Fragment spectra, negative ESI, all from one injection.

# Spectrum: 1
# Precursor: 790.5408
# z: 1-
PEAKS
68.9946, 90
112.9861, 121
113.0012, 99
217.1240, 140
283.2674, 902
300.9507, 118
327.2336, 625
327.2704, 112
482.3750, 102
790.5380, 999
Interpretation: Composition C45H77NO8P-; not identified further. Elutes at 12.7 min. Energy setting: 28.

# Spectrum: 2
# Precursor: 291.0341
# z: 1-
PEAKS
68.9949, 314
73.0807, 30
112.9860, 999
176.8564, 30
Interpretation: Likely inorganic or metal-containing ion. Confidence 0.65. Elutes at 12.7 min. Energy setting: 28.

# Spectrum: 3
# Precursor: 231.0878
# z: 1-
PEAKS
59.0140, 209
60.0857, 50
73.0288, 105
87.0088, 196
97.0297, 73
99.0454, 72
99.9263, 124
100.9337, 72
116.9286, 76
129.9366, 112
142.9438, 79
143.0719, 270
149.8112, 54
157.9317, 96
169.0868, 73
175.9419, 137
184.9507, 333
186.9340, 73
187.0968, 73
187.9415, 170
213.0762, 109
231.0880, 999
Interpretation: Composition C10H15O6-; not identified further. A better scan would help confirm this. Elutes at 12.7 min. Energy setting: 28.

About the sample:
Organism: Mus musculus
MS platform: Thermo Q Exactive HF hybrid Orbitrap
Study design: Lipidomics of liver from wild-type and Cyp2c44 knockout mice on standard chow, testing whether loss of the epoxygenase changes hepatic lipid and fatty acid levels. Liver homogenates were analysed in positive and negative ionisation modes.
Material: liver
Medium: standard chow diet
Study: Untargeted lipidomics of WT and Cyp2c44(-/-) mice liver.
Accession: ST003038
